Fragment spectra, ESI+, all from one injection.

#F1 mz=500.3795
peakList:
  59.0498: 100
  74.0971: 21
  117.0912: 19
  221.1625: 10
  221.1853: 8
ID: Ion formula probably C24H54NO9+. (p = 0.54). RT = 5.4 min.
Peak assignments: 59.0498 = C3H7O+; 117.0912 = C6H13O2+

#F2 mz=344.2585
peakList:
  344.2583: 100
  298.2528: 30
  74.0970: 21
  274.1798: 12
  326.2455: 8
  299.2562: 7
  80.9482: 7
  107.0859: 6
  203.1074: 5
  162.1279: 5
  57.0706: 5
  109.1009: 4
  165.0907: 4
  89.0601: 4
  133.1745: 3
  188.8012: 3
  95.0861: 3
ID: Ion C22H34NO2+, likely [M+H]+ of C22H33NO2; structure open. (p = 0.71). RT = 5.5 min.
Peak assignments: 57.0706 = C4H9+; 74.0970 = C4H12N+; 95.0861 = C7H11+; 107.0859 = C8H11+; 109.1009 = C8H13+; 162.1279 = C11H16N+ (loss of C11H18O2); 165.0907 = C10H13O2+ (loss of C12H21N); 203.1074 = C13H15O2+ (loss of C9H19N); 274.1798 = C17H24NO2+ (loss of C5H10); 298.2528 = C21H32N+ (loss of CH2O2); 344.2583 = precursor

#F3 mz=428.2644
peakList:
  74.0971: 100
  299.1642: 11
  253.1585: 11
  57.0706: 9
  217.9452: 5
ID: Ion formula probably C22H38NO7+. (p = 0.83). RT = 5.7 min.
Peak assignments: 57.0706 = C4H9+; 74.0971 = C4H12N+; 299.1642 = C19H23O3+ (loss of C3H15NO4)

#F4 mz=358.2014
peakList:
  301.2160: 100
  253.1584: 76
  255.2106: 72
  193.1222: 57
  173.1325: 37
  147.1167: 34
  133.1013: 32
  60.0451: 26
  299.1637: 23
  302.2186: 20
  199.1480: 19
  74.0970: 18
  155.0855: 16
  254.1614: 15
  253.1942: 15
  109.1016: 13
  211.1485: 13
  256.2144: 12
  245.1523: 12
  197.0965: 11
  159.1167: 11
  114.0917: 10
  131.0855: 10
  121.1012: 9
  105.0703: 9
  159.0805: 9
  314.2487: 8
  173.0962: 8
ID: The ion is C21H28NO4+. (p = 0.94). RT = 5.7 min.
Peak assignments: 60.0451 = C2H6NO+; 74.0970 = C4H12N+; 105.0703 = C8H9+; 109.1016 = C8H13+; 114.0917 = C6H12NO+; 121.1012 = C9H13+; 131.0855 = C10H11+; 133.1013 = C10H13+; 147.1167 = C11H15+; 155.0855 = C12H11+; 159.0805 = C11H11O+ (loss of C10H17NO3); 159.1167 = C12H15+ (loss of C9H13NO4); 173.0962 = C12H13O+ (loss of C9H15NO3); 173.1325 = C13H17+ (loss of C8H11NO4); 193.1222 = C12H17O2+ (loss of C9H11NO2); 197.0965 = C14H13O+ (loss of C7H15NO3); 199.1480 = C15H19+ (loss of C6H9NO4); 211.1485 = C16H19+ (loss of C5H9NO4); 253.1584 = C18H21O+ (loss of C3H7NO3); 255.2106 = C19H27+ (loss of C2HNO4); 299.1637 = C19H23O3+ (loss of C2H5NO)

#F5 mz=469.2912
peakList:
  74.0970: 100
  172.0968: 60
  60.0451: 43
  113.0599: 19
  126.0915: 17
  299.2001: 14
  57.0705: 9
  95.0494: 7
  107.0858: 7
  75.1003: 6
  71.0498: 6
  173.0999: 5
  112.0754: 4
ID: Ion formula probably C24H41N2O7+. This ion alone may not settle the call. (p = 0.78). RT = 5.7 min.
Peak assignments: 57.0705 = C4H9+; 60.0451 = C2H6NO+; 71.0498 = C4H7O+; 74.0970 = C4H12N+; 95.0494 = C6H7O+; 107.0858 = C8H11+; 112.0754 = C6H10NO+; 113.0599 = C6H9O2+; 126.0915 = C7H12NO+; 172.0968 = C8H14NO3+

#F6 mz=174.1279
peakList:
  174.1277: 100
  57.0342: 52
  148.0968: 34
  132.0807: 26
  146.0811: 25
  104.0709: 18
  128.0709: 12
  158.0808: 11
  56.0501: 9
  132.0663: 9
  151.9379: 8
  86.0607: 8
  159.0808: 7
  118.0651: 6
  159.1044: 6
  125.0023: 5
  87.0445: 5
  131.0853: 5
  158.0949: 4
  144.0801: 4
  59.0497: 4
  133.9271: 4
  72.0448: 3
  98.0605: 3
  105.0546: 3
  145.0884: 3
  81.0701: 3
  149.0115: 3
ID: Ion formula probably C12H16N+. RT = 5.8 min

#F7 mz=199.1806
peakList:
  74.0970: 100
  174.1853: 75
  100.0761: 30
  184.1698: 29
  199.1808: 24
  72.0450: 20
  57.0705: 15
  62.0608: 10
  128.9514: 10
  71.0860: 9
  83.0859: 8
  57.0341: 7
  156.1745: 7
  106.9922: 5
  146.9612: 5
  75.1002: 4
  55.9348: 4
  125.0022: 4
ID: Ion C11H23N2O+, likely [M+H]+ of C11H22N2O; structure open. Class: Organic carbonic acids and derivatives. A better scan would help confirm this. (p = 0.91). RT = 6.0 min.
Ranked candidates for C11H22N2O [M+H]+: 3-cyclohexyl-1,1-diethylurea, CCN(CC)C(=O)NC1CCCCC1 0.41; something else 0.59
Peak assignments: 57.0341 = C3H5O+ (loss of C8H18N2); 57.0705 = C4H9+ (loss of C7H14N2O); 62.0608 = C2H8NO+ (loss of C9H15N); 71.0860 = C5H11+ (loss of C6H12N2O); 72.0450 = C3H6NO+ (loss of C8H17N); 74.0970 = C4H12N+ (loss of C7H11NO); 83.0859 = C6H11+ (loss of C5H12N2O); 100.0761 = C5H10NO+ (loss of C6H13N); 156.1745 = C10H22N+ (loss of HNCO); 199.1808 = precursor

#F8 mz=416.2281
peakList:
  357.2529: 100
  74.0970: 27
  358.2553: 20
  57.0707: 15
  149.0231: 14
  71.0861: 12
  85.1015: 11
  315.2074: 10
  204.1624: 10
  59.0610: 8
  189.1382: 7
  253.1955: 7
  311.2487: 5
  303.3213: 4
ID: Small ions: 149.0231 C8H5O3+, 85.1015 C6H13+, 71.0861 C5H11+. RT = 6.0 min

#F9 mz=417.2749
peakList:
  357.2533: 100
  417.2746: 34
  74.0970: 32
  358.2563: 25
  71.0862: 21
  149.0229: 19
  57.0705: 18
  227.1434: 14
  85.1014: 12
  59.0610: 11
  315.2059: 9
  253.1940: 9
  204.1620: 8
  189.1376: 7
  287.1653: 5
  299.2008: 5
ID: Ion formula probably C24H37N2O4+. This ion alone may not settle the call. (p = 0.68). RT = 6.0 min.
Peak assignments: 57.0705 = C4H9+; 59.0610 = C2H7N2+; 71.0862 = C5H11+; 74.0970 = C4H12N+; 85.1014 = C6H13+; 149.0229 = C8H5O3+; 227.1434 = C16H19O+ (loss of C8H18N2O3); 287.1653 = C18H23O3+ (loss of C6H14N2O); 299.2008 = C20H27O2+ (loss of C4H10N2O2); 357.2533 = C22H33N2O2+ (loss of C2H4O2); 417.2746 = precursor

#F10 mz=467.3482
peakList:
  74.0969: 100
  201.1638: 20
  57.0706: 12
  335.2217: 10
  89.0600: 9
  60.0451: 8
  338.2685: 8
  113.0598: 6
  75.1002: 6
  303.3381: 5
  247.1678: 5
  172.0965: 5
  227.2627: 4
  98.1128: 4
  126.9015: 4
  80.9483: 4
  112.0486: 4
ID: Ion formula probably C26H47N2O5+. This ion alone may not settle the call. (p = 0.70). RT = 6.0 min.
Peak assignments: 57.0706 = C4H9+; 60.0451 = C2H6NO+; 74.0969 = C4H12N+; 113.0598 = C6H9O2+; 172.0965 = C8H14NO3+; 201.1638 = C15H21+; 335.2217 = C20H31O4+ (loss of C6H16N2O); 338.2685 = C20H36NO3+ (loss of C6H11NO2)

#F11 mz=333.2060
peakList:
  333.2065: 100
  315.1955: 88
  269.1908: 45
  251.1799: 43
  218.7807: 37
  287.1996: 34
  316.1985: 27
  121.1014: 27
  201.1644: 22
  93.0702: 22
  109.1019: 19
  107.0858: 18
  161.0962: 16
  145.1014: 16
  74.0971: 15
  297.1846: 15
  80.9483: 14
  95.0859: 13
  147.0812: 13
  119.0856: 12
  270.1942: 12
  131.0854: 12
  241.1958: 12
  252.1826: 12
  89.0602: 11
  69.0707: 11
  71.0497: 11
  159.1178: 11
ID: [M+H]+ of C20H28O4; best candidate, uncertain: CC(C)(O)c1ccc2c(c1)C(O)CC1C(C)(C(=O)O)CCCC21C. (p = 0.52). RT = 6.0 min.
Ranked candidates for C20H28O4 [M+H]+: CC(C)(O)c1ccc2c(c1)C(O)CC1C(C)(C(=O)O)CCCC21C 0.52; C=C1C(=O)OC23CCC4C(C)(C(=O)O)CCCC4(C)C2CCC1C3 0.06; C=C1C(=O)C23CCC4C(C)(C(=O)O)CCCC4(C)C2CCC1(O)C3 0.05; C=C1C(=O)C23CCC4C(C)(C(=O)O)CCCC4(C)C2C(O)CC1C3 0.05; 9-Hydroxy-15-oxokaur-16-en-19-oic acid, C=C1C(=O)C23CCC4C(C)(C(=O)O)CCCC4(C)C2(O)CCC1C3 0.04; something else 0.28
Peak assignments: 69.0707 = C5H9+; 71.0497 = C4H7O+; 93.0702 = C7H9+; 95.0859 = C7H11+; 107.0858 = C8H11+; 109.1019 = C8H13+; 119.0856 = C9H11+; 121.1014 = C9H13+; 131.0854 = C10H11+; 145.1014 = C11H13+ (loss of C9H16O4); 147.0812 = C10H11O+ (loss of C10H18O3); 159.1178 = C12H15+ (loss of C8H14O4); 161.0962 = C11H13O+ (loss of C9H16O3); 201.1644 = C15H21+ (loss of C5H8O4); 241.1958 = C18H25+ (loss of C2H4O4); 251.1799 = C19H23+ (loss of CH6O4); 269.1908 = C19H25O+ (loss of CH2O2 + H2O); 297.1846 = C20H25O2+ (loss of 2 H2O); 315.1955 = C20H27O3+ (loss of H2O); 333.2065 = precursor

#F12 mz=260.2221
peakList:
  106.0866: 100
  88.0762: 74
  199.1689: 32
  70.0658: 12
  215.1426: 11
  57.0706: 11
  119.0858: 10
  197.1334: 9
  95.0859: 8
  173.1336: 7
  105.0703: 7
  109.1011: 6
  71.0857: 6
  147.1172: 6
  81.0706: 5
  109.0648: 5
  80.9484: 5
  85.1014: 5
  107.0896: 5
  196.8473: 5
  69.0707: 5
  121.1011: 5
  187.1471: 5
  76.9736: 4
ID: Likely N,N-bis(2-hydroxyethyl)decanamide, CCCCCCCCCC(=O)N(CCO)CCO (C14H29NO3, [M+H]+). Class: Fatty Acyls. (p = 0.74). RT = 6.2 min.
Ranked candidates for C14H29NO3 [M+H]+: N,N-bis(2-hydroxyethyl)decanamide, CCCCCCCCCC(=O)N(CCO)CCO 0.74; something else 0.26
Peak assignments: 57.0706 = C4H9+ (piece *CCCC); 69.0707 = C5H9+ (loss of C9H21NO3); 70.0658 = C4H8N+ (loss of C10H22O3); 71.0857 = C5H11+ (piece *CCCCC); 81.0706 = C6H9+ (loss of C8H21NO3); 85.1014 = C6H13+ (piece *CCCCCC); 88.0762 = C4H10NO+ (loss of C10H20O2); 95.0859 = C7H11+ (loss of C7H19NO3); 105.0703 = C8H9+ (loss of C6H21NO3); 106.0866 = C4H12NO2+ (piece *N(CCO)CCO); 109.0648 = C7H9O+ (loss of C7H21NO2); 109.1011 = C8H13+ (loss of C6H17NO3); 119.0858 = C9H11+ (loss of C5H19NO3); 121.1011 = C9H13+ (loss of C5H17NO3); 147.1172 = C11H15+ (loss of C3H15NO3); 199.1689 = C12H23O2+ (loss of C2H7NO)

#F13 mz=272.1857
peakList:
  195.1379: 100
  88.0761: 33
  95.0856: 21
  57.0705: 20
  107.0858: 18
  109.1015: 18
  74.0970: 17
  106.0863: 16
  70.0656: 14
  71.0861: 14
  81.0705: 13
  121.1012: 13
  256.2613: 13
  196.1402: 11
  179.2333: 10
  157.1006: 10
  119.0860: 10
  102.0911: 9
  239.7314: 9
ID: Ion formula probably C14H26NO4+. (p = 0.87). RT = 6.2 min.
Ranked candidates for C14H22O4 [M+NH4]+: 4-octyl-3,3a,4,6a-tetrahydrofuro[2,3-c]furan-2,6-dione, CCCCCCCCC1OC(=O)C2OC(=O)CC12 0.10; CC(=O)OC1CC2CC(C3CCCCC3)OC2O1 0.09; CC(=O)OC1CCC2CC3(CCC21C)OCCO3 0.05; something else 0.76
Peak assignments: 57.0705 = C4H9+; 70.0656 = C4H8N+; 71.0861 = C5H11+; 74.0970 = C4H12N+ (loss of C10H14O4); 81.0705 = C6H9+ (loss of C8H17NO4); 88.0761 = C4H10NO+ (loss of C10H16O3); 95.0856 = C7H11+ (loss of C7H15NO4); 102.0911 = C5H12NO+ (loss of C9H14O3); 106.0863 = C4H12NO2+ (loss of C10H14O2); 107.0858 = C8H11+ (loss of C6H15NO4); 109.1015 = C8H13+ (loss of C6H13NO4); 119.0860 = C9H11+ (loss of C5H15NO4); 121.1012 = C9H13+ (loss of C5H13NO4); 157.1006 = C12H13+ (loss of C2H13NO4); 195.1379 = C12H19O2+ (loss of C2H7NO2)

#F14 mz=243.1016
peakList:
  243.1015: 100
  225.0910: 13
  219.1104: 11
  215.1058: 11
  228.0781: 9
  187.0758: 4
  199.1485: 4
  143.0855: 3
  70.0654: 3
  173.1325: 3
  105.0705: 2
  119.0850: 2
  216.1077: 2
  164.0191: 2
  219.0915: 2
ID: Precursor loses H2O to 225.0910. Small ions: 143.0855 C11H11+, 70.0654 C4H8N+. RT = 6.3 min

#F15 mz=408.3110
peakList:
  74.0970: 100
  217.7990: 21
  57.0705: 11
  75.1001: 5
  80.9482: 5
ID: The ion is C24H42NO4+. A better scan would help confirm this. (p = 0.98). RT = 6.4 min.
Peak assignments: 57.0705 = C4H9+

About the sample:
Source given for the study: environmental samples
Acquired on: Q Exactive HF
Study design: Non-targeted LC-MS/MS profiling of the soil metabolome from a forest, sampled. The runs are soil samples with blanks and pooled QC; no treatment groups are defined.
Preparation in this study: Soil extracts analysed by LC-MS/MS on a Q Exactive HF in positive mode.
Material: forest soil
Setting: forest
Method: positive mode LC-MS/MS, Q Exactive HF
Project: Tuebingen Forest Soil Meta-Metabolome
